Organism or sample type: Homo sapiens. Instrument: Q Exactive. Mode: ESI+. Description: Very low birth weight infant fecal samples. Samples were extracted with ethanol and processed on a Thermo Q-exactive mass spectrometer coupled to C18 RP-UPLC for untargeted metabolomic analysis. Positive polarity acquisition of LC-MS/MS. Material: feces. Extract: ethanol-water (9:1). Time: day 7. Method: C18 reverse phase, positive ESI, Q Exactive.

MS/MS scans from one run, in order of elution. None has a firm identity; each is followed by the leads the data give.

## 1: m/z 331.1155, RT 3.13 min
peak 67.0546 14 [C5H7+]; peak 81.0701 36 [C6H9+]; peak 83.0857 11 [C6H11+]; peak 85.0650 25 [C5H9O+]; peak 93.0700 17 [C7H9+]; peak 95.0856 22 [C7H11+]; peak 97.1013 17 [C7H13+]; peak 99.0805 13 [C6H11O+]
peak 107.0856 17 [C8H11+]; peak 109.0649 21 [C7H9O+]; peak 109.1013 13 [C8H13+]; peak 113.0962 14 [C7H13O+]; peak 121.1013 18; peak 125.0962 32 [C8H13O+]; peak 127.0754 90 [C7H11O2+]; peak 149.0598 13 [C9H9O2+]
peak 171.1018 23; peak 189.1122 100; peak 277.2156 24; peak 294.2141 17; peak 295.2250 17; peak 331.1149 31 [C18H19O6+ (precursor)]
Annotation: Best ion formula, uncertain: C18H19O6+. A better scan would help confirm this. Estimated probability 0.58.

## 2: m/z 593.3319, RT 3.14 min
peak 59.0496 64 [C3H7O+]; peak 81.0702 43 [C6H9+]; peak 83.0492 33 [C5H7O+]; peak 83.0858 45 [C6H11+]; peak 95.0858 37 [C7H11+]; peak 97.0649 37 [C6H9O+]; peak 97.1014 39 [C7H13+]; peak 107.0855 42 [C8H11+]
peak 109.0652 32 [C7H9O+]; peak 111.0806 32 [C7H11O+]; peak 123.0804 47 [C8H11O+]; peak 125.0963 82 [C8H13O+]; peak 139.0759 31 [C8H11O2+]; peak 151.0749 31 [C9H11O2+]; peak 189.1120 41 [C9H17O4+]; peak 193.1206 27 [C10H18NaO2+]
peak 213.1130 30 [C11H17O4+]; peak 217.1228 28 [C14H17O2+]; peak 227.1279 55 [C12H19O4+]; peak 245.1379 39 [C12H21O5+]; peak 377.1935 39 [C19H30NaO6+]; peak 593.3281 100 [C30H50NaO10+ (precursor)]
Annotation: Best ion formula, uncertain: C30H50NaO10+. Another ion of the same compound would help confirm this. Estimated probability 0.55.

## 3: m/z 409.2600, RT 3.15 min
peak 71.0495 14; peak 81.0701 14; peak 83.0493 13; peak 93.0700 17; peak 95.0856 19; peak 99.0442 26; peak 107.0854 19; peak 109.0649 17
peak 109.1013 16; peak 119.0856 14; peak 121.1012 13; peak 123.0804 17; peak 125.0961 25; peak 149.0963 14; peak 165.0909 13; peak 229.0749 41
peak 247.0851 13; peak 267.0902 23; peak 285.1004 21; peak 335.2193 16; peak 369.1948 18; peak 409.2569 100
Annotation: Fragments with one fitting formula: 119.0856 C9H11+, 109.1013 C8H13+, 107.0854 C8H11+, 95.0856 C7H11+, 93.0700 C7H9+, 81.0701 C6H9+, 71.0495 C4H7O+. Formula candidates: C20H41O6S+ (score 0.08, explains 81%).

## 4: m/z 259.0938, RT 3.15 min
peak 55.0549 7 [C4H7+]; peak 57.0704 5 [C4H9+]; peak 69.0702 8 [C5H9+]; peak 71.0495 3 [C4H7O+]; peak 71.0858 4 [C5H11+]; peak 81.0700 5 [C6H9+]; peak 83.0858 8 [C6H11+]; peak 85.0648 4 [C5H9O+]
peak 93.0698 4 [C7H9+]; peak 95.0854 7 [C7H11+]; peak 97.1011 7 [C7H13+]; peak 99.0440 5 [C5H7O2+]; peak 99.0804 4 [C6H11O+]; peak 105.0698 3 [C8H9+]; peak 121.1015 4; peak 124.1122 6
peak 136.0522 3 [C8H8O2+•]; peak 213.1543 4; peak 240.1967 7; peak 240.2686 33; peak 241.2719 8; peak 259.0939 100 [C13H16NaO4+ (precursor)]
Annotation: C13H16NaO4+; most likely C13H16O4 as [M+Na]+. No structure assigned. Estimated probability 0.84.

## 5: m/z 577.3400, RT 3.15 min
peak 59.0496 56 [C3H7O+]; peak 71.0494 20 [C4H7O+]; peak 81.0701 24 [C6H9+]; peak 83.0494 37 [C5H7O+]; peak 85.0649 20 [C5H9O+]; peak 93.0702 22 [C7H9+]; peak 95.0856 23 [C7H11+]; peak 97.1012 26 [C7H13+]
peak 99.0442 25 [C5H7O2+]; peak 107.0857 33 [C8H11+]; peak 109.0648 29 [C7H9O+]; peak 109.1014 18 [C8H13+]; peak 123.0805 25 [C8H11O+]; peak 125.0961 47 [C8H13O+]; peak 127.1118 17 [C8H15O+]; peak 143.1066 24 [C8H15O2+]
peak 157.1014 17 [C12H13+]; peak 159.1168 19 [C12H15+]; peak 189.1121 17 [C9H17O4+]; peak 201.1278 21 [C14H17O+]; peak 227.1279 27 [C12H19O4+]; peak 577.3354 100 [C32H49O9+ (precursor)]
Annotation: Best ion formula, uncertain: C32H49O9+. A better scan would help confirm this. Estimated probability 0.89.

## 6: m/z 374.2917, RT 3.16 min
peak 59.0496 60 [C3H7O+]; peak 69.0339 48 [C4H5O+]; peak 81.0701 47 [C6H9+]; peak 93.0700 56 [C7H9+]; peak 95.0856 69 [C7H11+]; peak 97.0285 63 [C5H5O2+]; peak 97.0648 40 [C6H9O+]; peak 99.0442 67 [C5H7O2+]
peak 107.0856 68 [C8H11+]; peak 109.0649 41 [C7H9O+]; peak 109.1012 50 [C8H13+]; peak 119.0855 44 [C9H11+]; peak 123.0804 58 [C8H11O+]; peak 125.0961 79 [C8H13O+]; peak 133.1012 42 [C10H13+]; peak 149.0962 42 [C10H13O+]
peak 153.0912 42 [C9H13O2+]; peak 155.1068 100 [C9H15O2+]; peak 167.0704 48 [C9H11O3+]; peak 169.0862 58 [C9H13O3+]; peak 185.0811 59 [C9H13O4+]; peak 293.2105 44 [C18H29O3+]
Annotation: Best ion formula, uncertain: C20H40NO5+. Estimated probability 0.56.

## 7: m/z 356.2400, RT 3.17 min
peak 67.0546 17 [C5H7+]; peak 81.0701 28 [C6H9+]; peak 93.0700 25 [C7H9+]; peak 95.0493 19 [C6H7O+]; peak 95.0856 31 [C7H11+]; peak 99.0441 22 [C5H7O2+]; peak 107.0855 21 [C8H11+]; peak 109.0648 21 [C7H9O+]
peak 109.1012 28 [C8H13+]; peak 121.1013 21; peak 123.0804 20 [C8H11O+]; peak 125.0961 27 [C8H13O+]; peak 131.0856 17 [C10H11+]; peak 133.1011 26 [C10H13+]; peak 135.0804 18 [C9H11O+]; peak 137.0961 17 [C9H13O+]
peak 155.1068 20 [C9H15O2+]; peak 175.1117 20 [C12H15O+]; peak 235.1328 26; peak 328.2480 36 [C18H34NO4+]; peak 338.2327 35 [C19H32NO4+]; peak 356.2436 100 [C19H34NO5+ (precursor)]
Annotation: Best ion formula, uncertain: C19H34NO5+. Estimated probability 0.79.

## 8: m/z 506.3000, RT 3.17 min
peak 67.0546 7 [C5H7+]; peak 81.0701 7 [C6H9+]; peak 93.0699 9 [C7H9+]; peak 97.1013 16 [C7H13+]; peak 107.0855 12 [C8H11+]; peak 109.1012 12 [C8H13+]; peak 111.0441 10 [C6H7O2+]; peak 121.1012 7
peak 125.0961 29 [C8H13O+]; peak 133.1011 8 [C10H13+]; peak 145.1012 7 [C11H13+]; peak 163.1118 18 [C11H15O+]; peak 181.1223 20 [C11H17O2+]; peak 189.1121 16 [C9H17O4+]; peak 191.1064 17 [C12H15O2+]; peak 227.1279 100 [C12H19O4+]
peak 228.1313 15; peak 245.1383 30 [C12H21O5+]; peak 283.1536 23 [C15H23O5+]; peak 301.1630 7 [C15H25O6+]; peak 453.2478 19 [C24H37O8+]; peak 471.2582 21 [C24H39O9+]
Annotation: C24H44NO10+; most likely C24H40O10 as [M+NH4]+. No structure assigned. Estimated probability 0.87.
